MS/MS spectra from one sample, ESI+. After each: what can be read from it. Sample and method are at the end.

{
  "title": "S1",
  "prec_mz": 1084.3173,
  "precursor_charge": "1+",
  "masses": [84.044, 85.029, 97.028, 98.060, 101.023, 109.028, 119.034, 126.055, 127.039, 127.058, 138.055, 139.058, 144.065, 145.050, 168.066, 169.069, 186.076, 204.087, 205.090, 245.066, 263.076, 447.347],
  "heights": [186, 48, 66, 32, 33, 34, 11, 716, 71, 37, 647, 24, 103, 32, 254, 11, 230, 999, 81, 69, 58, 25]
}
Small ions: 144.065 C6H10NO3+, 84.044 C4H6NO+. Often a marker: 84.044 (glutamate or glutamine fragment); isomers are possible. Elutes at 0.5 min.

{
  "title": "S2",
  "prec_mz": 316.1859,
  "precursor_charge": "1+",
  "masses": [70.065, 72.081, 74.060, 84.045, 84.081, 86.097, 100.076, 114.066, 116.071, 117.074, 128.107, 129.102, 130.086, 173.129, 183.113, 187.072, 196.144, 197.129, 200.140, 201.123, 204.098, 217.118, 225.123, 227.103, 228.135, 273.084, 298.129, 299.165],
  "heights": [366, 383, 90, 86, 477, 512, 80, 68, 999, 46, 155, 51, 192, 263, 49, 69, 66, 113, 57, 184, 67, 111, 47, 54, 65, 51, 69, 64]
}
[M+H]+ of C14H25N3O5; a weak lead is Thr-Val-Pro, CC(C)C(NC(=O)C(N)C(C)O)C(=O)N1CCCC1C(=O)O or something close to it. Class: Carboxylic acids and derivatives. Confidence 0.50. Elutes at 0.6 min.
Structure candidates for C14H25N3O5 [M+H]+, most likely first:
- 0.23 Thr-Val-Pro, CC(C)C(NC(=O)C(N)C(C)O)C(=O)N1CCCC1C(=O)O
- 0.09 Val-Thr-Pro, CC(C)C(N)C(=O)NC(C(=O)N1CCCC1C(=O)O)C(C)O
- 0.68 other
Peak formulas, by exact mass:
- 70.065 C4H8N+
- 72.081 C4H10N+
- 74.060 C3H8NO+
- 84.045 C4H6NO+
- 84.081 C5H10N+
- 86.097 C5H12N+
- 100.076 C5H10NO+
- 114.066 C4H8N3O+
- 116.071 C5H10NO2+
- 128.107 C7H14NO+
- 129.102 C6H13N2O+
- 130.086 C6H12NO2+
- 173.129 C8H17N2O2+
- 183.113 C9H15N2O2+
- 187.072 C7H11N2O4+
- 196.144 C10H18N3O+
- 197.129 C10H17N2O2+
- 200.140 C9H18N3O2+
- 201.123 C9H17N2O3+
- 204.098 C7H14N3O4+
- 217.118 C9H17N2O4+
- 225.123 C11H17N2O3+
- 227.103 C10H15N2O4+
- 228.135 C10H18N3O3+

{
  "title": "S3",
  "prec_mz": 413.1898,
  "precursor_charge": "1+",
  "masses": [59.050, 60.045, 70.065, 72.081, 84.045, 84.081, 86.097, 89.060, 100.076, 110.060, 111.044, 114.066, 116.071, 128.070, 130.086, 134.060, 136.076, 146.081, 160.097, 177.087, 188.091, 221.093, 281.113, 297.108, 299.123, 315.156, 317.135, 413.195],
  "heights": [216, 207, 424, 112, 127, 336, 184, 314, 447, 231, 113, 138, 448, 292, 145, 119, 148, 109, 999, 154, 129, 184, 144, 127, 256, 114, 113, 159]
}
Tentative formulas, best first: C19H29N2O8+, score 0.09. Small ions: 146.081 C6H12NO3+, 116.071 C5H10NO2+, 89.060 C4H9O2+, 86.097 C5H12N+, 84.081 C5H10N+, 84.045 C4H6NO+, 72.081 C4H10N+, 70.065 C4H8N+, 60.045 C2H6NO+, 59.050 C3H7O+. Often a marker: 89.060 (polyethylene glycol unit), 86.097 (leucine or isoleucine immonium), 84.081 (lysine or pipecolate immonium); isomers are possible. Elutes at 0.7 min.

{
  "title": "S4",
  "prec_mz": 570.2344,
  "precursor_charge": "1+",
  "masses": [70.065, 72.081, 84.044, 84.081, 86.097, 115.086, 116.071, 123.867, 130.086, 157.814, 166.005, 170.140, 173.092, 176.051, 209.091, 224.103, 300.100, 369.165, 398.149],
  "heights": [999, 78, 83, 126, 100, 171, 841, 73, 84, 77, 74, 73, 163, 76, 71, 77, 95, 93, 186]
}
Small ions: 116.071 C5H10NO2+, 115.086 C5H11N2O+, 86.097 C5H12N+, 84.081 C5H10N+, 84.044 C4H6NO+, 72.081 C4H10N+, 70.065 C4H8N+. Often a marker: 70.065 (proline immonium); isomers are possible. Elutes at 0.8 min.

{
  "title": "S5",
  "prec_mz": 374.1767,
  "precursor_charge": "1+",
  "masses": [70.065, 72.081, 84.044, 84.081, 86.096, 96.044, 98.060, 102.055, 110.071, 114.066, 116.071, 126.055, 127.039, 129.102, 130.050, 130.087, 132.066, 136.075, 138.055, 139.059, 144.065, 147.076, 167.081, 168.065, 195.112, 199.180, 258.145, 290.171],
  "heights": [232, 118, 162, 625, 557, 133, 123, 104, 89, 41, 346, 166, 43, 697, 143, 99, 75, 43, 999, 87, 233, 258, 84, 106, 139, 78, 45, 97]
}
Small ions: 144.065 C6H10NO3+, 132.066 C5H10NO3+, 130.050 C5H8NO3+, 116.071 C5H10NO2+, 102.055 C4H8NO2+, 86.096 C5H12N+, 84.081 C5H10N+, 84.044 C4H6NO+, 72.081 C4H10N+, 70.065 C4H8N+. Often a marker: 86.096 (leucine or isoleucine immonium), 84.081 (lysine or pipecolate immonium), 84.044 (glutamate or glutamine fragment); isomers are possible. Elutes at 1.0 min.

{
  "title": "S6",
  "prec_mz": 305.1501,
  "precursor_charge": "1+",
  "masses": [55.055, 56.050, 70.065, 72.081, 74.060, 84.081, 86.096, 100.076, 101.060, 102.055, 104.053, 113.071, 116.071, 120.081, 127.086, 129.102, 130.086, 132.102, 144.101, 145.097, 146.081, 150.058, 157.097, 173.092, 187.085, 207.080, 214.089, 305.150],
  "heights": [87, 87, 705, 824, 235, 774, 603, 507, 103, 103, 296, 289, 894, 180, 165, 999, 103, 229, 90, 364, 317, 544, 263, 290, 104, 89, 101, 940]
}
Tentative formulas, best first: C16H21N2O4+, score 0.18. Losses from the precursor: C3H9NO2 to 214.089. Small ions: 146.081 C6H12NO3+, 120.081 C8H10N+, 116.071 C5H10NO2+, 113.071 C5H9N2O+, 102.055 C4H8NO2+, 86.096 C5H12N+, 84.081 C5H10N+, 74.060 C3H8NO+, 72.081 C4H10N+, 70.065 C4H8N+, 56.050 C3H6N+, 55.055 C4H7+. Often a marker: 120.081 (phenylalanine immonium), 86.096 (leucine or isoleucine immonium), 84.081 (lysine or pipecolate immonium); isomers are possible. Elutes at 1.0 min.

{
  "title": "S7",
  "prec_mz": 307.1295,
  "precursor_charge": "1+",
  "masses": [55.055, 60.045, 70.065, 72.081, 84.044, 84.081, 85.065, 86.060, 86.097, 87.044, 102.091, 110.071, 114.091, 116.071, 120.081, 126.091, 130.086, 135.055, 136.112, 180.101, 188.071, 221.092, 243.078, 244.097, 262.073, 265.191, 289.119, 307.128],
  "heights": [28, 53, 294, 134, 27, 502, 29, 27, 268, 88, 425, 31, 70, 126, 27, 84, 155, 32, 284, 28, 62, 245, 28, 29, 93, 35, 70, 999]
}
Ion C15H19N2O5+, likely [M+H]+ of C15H18N2O5; structure open. Class: Carboxylic acids and derivatives. Confidence 0.86. Elutes at 1.4 min.
Structure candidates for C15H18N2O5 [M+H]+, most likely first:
- 0.37 CC(O)C(NC(Cc1c[nH]c2ccccc12)C(=O)O)C(=O)O
- 0.63 other
Peak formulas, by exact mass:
- 55.055 C4H7+
- 60.045 C2H6NO+
- 70.065 C4H8N+
- 72.081 C4H10N+
- 84.044 C4H6NO+
- 84.081 C5H10N+
- 85.065 C5H9O+
- 86.060 C4H8NO+
- 86.097 C5H12N+
- 87.044 C4H7O2+
- 102.091 C5H12NO+
- 114.091 C6H12NO+
- 116.071 C5H10NO2+
- 120.081 C8H10N+
- 126.091 C7H12NO+
- 130.086 C6H12NO2+
- 135.055 C7H7N2O+
- 136.112 C9H14N+
- 180.101 C10H14NO2+
- 188.071 C11H10NO2+
- 221.092 C11H13N2O3+
- 243.078 C13H11N2O3+
- 244.097 C14H14NO3+
- 289.119 C15H17N2O4+
- 307.128 precursor

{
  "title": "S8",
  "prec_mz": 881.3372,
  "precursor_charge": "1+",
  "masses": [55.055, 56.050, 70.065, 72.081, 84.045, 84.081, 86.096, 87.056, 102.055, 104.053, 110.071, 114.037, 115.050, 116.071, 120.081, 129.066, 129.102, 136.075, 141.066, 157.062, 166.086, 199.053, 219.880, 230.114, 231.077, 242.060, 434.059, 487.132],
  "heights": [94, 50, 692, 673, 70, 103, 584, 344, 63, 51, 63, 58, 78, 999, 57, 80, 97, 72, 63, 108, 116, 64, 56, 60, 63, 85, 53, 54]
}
Small ions: 120.081 C8H10N+, 116.071 C5H10NO2+, 115.050 C4H7N2O2+, 102.055 C4H8NO2+, 87.056 C3H7N2O+, 86.096 C5H12N+, 84.081 C5H10N+, 84.045 C4H6NO+, 72.081 C4H10N+, 70.065 C4H8N+, 55.055 C4H7+. Often a marker: 86.096 (leucine or isoleucine immonium), 70.065 (proline immonium); isomers are possible. Elutes at 2.6 min.

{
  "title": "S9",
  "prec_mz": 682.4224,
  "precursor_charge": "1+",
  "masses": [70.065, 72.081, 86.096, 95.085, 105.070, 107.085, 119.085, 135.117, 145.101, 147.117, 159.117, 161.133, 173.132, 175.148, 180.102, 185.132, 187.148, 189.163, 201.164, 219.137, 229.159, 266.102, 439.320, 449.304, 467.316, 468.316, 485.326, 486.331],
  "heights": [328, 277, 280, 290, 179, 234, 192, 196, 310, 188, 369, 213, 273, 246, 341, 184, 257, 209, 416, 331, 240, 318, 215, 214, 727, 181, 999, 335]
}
Small ions: 173.132 C13H17+, 161.133 C12H17+, 159.117 C12H15+, 147.117 C11H15+, 145.101 C11H13+, 135.117 C10H15+, 119.085 C9H11+, 107.085 C8H11+, 105.070 C8H9+, 95.085 C7H11+, 86.096 C5H12N+, 72.081 C4H10N+, 70.065 C4H8N+. Often a marker: 86.096 (leucine or isoleucine immonium), 70.065 (proline immonium); isomers are possible. Elutes at 3.6 min.

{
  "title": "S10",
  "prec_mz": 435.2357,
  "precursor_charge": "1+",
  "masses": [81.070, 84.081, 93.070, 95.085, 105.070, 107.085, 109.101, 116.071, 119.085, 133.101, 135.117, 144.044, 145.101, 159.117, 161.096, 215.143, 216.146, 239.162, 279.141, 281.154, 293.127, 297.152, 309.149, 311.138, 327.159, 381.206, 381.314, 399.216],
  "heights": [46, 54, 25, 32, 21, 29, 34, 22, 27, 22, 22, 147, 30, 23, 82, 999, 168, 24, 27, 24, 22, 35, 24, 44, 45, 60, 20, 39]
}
Tentative composition C24H35O7+. Confidence 0.53. Elutes at 3.7 min.
Peak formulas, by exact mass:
- 81.070 C6H9+
- 161.096 C11H13O+
- 215.143 C15H19O+
- 381.206 C24H29O4+

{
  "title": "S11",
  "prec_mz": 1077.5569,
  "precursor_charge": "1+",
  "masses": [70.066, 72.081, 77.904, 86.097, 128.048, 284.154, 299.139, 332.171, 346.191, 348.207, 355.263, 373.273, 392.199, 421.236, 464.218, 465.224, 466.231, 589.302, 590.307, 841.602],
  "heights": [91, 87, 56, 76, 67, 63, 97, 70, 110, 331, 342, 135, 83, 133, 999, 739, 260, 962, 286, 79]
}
Small ions: 86.097 C5H12N+, 72.081 C4H10N+, 70.066 C4H8N+. Elutes at 3.8 min.

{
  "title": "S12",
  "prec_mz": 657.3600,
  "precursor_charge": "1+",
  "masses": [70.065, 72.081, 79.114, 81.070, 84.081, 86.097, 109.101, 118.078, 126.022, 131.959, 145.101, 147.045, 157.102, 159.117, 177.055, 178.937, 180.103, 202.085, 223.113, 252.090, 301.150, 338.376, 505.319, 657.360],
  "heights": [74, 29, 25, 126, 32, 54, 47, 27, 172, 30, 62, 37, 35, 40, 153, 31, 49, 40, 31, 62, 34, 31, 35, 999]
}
Small ions: 159.117 C12H15+, 157.102 C12H13+, 145.101 C11H13+, 109.101 C8H13+, 86.097 C5H12N+, 84.081 C5H10N+, 81.070 C6H9+, 72.081 C4H10N+, 70.065 C4H8N+. Often a marker: 86.097 (leucine or isoleucine immonium), 84.081 (lysine or pipecolate immonium), 70.065 (proline immonium); isomers are possible. Elutes at 4.0 min.

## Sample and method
Organism: Mus musculus
MS platform: Q Exactive
Study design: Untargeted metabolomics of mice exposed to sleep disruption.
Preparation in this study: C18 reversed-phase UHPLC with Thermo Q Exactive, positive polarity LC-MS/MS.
Treatment: sleep disruption (group not specified)
Method: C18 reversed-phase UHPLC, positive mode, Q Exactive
Strain: C57BL/6N
Project: ONR MouseStudy
Repository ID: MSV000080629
